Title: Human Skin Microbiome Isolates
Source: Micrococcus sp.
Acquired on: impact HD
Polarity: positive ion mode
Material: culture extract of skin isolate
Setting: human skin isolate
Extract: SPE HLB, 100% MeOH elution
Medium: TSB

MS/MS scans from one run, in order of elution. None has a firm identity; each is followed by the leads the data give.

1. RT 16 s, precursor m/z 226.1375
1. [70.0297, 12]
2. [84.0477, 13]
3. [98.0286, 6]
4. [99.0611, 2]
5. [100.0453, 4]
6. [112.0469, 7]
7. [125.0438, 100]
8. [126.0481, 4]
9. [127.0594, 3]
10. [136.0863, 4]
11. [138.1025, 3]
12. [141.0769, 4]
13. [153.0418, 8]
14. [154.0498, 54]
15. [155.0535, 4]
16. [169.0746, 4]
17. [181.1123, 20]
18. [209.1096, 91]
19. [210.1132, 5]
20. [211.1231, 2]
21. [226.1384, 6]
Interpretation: Precursor loses NH3 to 209.1096.

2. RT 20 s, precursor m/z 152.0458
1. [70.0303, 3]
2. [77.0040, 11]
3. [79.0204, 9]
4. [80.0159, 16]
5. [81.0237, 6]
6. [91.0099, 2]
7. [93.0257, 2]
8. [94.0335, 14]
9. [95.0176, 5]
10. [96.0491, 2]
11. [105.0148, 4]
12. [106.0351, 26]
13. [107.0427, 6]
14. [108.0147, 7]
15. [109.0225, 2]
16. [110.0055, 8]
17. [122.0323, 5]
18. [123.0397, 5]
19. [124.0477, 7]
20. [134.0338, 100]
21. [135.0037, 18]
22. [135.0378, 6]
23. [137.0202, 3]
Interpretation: Best ion formula, uncertain: C6H6N3O2+. A better scan would help confirm this.

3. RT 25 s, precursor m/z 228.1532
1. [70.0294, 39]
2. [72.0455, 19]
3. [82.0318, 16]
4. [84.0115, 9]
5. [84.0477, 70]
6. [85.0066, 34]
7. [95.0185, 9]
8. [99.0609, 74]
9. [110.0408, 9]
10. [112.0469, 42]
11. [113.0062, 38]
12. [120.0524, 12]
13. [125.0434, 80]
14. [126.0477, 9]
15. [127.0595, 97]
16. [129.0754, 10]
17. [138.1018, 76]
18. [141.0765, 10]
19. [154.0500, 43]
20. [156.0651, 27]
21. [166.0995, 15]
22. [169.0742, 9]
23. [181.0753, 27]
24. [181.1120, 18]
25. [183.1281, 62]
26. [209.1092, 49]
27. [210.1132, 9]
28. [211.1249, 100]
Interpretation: Unassigned.

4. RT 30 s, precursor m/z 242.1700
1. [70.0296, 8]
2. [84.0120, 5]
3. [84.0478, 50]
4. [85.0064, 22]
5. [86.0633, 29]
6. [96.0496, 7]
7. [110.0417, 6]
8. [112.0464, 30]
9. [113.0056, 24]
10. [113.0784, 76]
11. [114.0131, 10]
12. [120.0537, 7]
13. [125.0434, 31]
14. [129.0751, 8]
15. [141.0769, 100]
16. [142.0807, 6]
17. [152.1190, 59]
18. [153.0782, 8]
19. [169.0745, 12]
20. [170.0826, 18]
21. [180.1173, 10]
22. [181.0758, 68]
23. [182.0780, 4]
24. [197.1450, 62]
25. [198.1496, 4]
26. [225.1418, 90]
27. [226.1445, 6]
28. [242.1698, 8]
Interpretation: Precursor loses NH3 to 225.1418.

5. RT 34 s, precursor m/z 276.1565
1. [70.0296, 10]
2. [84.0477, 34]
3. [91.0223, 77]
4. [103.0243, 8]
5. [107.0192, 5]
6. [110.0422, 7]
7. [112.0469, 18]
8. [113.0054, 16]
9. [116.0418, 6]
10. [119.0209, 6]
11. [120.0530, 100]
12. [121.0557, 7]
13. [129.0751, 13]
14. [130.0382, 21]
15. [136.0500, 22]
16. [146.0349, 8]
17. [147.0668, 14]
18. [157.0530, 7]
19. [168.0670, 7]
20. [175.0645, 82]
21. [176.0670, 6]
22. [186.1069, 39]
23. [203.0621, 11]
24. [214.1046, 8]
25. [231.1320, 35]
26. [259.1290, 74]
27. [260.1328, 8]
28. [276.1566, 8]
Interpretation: Precursor loses NH3 to 259.1290. Small ions: 147.0668 C7H7N4+.

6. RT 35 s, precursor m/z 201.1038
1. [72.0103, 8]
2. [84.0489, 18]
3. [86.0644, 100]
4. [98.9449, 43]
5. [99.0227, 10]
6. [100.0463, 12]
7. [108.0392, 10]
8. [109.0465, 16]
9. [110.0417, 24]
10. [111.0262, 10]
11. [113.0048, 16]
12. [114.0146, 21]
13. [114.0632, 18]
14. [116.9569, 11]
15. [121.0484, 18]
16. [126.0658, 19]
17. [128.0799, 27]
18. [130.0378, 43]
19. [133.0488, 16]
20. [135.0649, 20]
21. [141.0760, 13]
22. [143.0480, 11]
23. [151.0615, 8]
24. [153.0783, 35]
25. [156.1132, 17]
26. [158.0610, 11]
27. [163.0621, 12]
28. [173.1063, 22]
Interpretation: Not annotated.

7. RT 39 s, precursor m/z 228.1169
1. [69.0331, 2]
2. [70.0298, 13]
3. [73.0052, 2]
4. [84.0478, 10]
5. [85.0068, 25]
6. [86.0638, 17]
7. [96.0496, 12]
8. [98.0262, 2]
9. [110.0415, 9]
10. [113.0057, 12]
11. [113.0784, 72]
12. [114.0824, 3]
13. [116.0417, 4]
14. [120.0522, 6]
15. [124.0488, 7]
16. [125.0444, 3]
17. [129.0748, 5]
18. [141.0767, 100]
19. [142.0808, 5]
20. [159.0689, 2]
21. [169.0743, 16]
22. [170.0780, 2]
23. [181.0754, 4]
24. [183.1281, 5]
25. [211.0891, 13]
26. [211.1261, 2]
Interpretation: Precursor loses NH3 to 211.0891.

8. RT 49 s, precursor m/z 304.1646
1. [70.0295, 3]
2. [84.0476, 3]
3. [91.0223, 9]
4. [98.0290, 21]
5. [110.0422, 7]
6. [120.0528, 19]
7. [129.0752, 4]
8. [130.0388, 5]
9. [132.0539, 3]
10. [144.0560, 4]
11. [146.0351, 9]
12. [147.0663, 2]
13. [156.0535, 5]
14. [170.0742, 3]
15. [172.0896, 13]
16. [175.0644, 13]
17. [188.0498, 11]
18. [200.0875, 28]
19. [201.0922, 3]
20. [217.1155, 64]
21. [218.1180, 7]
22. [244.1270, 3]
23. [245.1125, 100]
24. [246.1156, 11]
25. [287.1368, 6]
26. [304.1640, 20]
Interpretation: Probably not a sample metabolite as such: magnesium adduct ion, MgC14H29O3Cl+.

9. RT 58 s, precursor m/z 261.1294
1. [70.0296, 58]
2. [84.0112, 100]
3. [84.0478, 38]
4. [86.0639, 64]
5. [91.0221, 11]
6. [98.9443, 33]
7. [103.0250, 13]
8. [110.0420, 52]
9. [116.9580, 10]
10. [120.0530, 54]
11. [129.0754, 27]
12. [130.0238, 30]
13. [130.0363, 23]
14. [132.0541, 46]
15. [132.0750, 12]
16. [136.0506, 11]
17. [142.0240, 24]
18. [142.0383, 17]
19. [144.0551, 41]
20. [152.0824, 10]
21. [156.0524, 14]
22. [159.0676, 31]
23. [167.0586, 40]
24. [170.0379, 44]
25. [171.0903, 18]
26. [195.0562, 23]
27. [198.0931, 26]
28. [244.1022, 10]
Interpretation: Precursor loses NH3 to 244.1022.

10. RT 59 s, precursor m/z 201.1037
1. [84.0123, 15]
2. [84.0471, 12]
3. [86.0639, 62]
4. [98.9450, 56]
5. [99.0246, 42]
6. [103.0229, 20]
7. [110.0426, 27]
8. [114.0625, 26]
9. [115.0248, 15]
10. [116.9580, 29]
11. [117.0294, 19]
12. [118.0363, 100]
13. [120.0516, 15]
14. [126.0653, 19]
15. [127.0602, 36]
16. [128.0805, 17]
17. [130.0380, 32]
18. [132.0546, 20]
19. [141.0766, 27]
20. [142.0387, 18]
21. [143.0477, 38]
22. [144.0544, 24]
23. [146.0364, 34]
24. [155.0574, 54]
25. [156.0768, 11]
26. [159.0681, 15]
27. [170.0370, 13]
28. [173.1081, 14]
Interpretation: Precursor loses CO to 173.1081.

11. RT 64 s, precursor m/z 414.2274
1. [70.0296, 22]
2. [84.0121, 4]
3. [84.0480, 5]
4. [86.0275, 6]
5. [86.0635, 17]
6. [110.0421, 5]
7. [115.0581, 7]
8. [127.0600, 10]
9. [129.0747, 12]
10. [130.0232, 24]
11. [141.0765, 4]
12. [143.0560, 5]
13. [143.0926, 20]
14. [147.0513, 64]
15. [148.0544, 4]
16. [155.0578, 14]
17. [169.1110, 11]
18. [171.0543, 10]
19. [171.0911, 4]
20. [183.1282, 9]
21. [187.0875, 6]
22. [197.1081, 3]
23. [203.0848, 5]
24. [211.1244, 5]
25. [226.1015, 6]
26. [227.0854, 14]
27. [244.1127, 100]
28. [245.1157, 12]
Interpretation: Probably not a sample metabolite as such: magnesium adduct ion, MgC18H36N3O4S+.

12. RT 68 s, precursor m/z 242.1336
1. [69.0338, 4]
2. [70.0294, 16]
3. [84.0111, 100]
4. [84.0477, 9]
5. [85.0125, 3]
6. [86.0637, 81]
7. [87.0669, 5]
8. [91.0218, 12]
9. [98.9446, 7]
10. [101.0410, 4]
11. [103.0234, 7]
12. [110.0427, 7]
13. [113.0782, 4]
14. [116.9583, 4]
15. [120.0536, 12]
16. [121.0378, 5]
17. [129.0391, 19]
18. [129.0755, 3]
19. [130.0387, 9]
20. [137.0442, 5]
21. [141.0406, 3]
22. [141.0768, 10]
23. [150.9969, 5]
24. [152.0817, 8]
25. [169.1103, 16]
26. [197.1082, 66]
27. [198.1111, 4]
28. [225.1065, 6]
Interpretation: Small ions: 152.0817 C7H10N3O+.

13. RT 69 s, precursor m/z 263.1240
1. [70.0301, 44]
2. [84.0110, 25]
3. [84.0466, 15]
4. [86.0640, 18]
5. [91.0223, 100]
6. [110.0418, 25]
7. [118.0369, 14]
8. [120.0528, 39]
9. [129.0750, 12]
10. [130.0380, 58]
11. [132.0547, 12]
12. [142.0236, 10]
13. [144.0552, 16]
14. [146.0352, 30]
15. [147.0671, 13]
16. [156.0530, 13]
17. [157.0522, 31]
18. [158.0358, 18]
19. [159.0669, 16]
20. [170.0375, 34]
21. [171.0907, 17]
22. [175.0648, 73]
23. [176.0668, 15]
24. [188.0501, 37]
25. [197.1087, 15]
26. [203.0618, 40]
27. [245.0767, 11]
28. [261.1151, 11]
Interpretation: Small ions: 159.0669 C8H7N4+, 144.0552 C8H6N3+.

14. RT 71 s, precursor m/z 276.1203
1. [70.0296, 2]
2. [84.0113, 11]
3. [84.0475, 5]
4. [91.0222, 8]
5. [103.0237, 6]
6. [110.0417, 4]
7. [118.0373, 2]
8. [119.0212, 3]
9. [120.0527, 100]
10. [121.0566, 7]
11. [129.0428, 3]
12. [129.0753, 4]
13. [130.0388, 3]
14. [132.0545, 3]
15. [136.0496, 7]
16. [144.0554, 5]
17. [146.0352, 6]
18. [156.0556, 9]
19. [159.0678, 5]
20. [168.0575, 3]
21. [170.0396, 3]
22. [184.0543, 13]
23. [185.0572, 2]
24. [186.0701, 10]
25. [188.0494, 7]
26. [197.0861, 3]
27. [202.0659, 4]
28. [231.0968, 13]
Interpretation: Candidate ion formulas, none certain: C10H18N3O6+ (score 0.10, explains 36%). Small ions: 156.0556 C9H6N3+.

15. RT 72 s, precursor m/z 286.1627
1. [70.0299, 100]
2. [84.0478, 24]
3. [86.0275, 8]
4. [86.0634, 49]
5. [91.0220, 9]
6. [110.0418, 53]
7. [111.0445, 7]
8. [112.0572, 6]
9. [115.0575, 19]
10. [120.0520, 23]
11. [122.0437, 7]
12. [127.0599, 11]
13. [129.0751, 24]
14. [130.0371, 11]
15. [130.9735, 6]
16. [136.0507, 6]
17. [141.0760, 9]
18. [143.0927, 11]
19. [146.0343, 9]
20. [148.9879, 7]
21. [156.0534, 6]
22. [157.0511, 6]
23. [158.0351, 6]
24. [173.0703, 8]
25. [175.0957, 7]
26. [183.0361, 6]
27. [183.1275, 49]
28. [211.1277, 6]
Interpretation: Small ions: 143.0927 C5H11N4O+.

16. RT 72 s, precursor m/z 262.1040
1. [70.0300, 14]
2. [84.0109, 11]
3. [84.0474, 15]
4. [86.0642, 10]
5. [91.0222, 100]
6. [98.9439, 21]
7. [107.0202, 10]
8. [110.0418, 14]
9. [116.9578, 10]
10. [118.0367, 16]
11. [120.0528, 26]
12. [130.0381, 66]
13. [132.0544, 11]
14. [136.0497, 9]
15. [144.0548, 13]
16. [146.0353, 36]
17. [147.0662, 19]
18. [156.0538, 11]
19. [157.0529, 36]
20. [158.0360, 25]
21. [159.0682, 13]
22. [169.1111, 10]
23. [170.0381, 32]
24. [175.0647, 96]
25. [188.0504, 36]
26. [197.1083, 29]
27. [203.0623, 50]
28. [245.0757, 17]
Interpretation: Precursor loses NH3 to 245.0757. Small ions: 147.0662 C7H7N4+.

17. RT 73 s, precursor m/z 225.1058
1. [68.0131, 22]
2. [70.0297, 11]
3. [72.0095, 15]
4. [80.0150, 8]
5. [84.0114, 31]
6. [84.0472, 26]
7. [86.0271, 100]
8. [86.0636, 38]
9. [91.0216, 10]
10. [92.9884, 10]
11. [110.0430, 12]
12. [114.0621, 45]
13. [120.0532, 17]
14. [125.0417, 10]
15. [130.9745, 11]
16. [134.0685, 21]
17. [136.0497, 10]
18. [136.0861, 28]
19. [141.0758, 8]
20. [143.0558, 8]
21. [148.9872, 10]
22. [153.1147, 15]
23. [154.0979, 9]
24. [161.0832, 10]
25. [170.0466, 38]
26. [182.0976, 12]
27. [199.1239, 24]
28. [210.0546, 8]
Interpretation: Small ions: 68.0131 C3H2NO+.

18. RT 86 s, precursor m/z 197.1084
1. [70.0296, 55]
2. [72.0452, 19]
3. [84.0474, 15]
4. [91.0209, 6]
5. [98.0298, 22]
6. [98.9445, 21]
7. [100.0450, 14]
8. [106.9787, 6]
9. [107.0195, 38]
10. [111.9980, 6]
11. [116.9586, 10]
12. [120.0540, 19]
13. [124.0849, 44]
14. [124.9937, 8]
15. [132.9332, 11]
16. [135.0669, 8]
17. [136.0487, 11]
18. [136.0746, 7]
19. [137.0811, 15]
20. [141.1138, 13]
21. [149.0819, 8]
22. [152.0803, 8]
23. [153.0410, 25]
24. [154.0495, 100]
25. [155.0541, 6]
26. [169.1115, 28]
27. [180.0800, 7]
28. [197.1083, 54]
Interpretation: Unknown.

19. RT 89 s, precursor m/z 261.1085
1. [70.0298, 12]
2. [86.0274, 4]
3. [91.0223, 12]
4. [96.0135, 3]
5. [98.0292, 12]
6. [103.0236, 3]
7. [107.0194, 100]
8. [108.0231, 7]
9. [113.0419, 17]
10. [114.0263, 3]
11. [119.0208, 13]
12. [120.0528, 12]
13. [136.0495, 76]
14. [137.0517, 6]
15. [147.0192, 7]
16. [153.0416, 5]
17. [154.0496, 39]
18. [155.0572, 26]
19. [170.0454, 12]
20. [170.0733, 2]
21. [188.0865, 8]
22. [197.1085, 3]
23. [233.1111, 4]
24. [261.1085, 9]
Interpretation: Precursor loses C3H9NO2 to 170.0454. Small ions: 154.0496 C7H8NO3+.
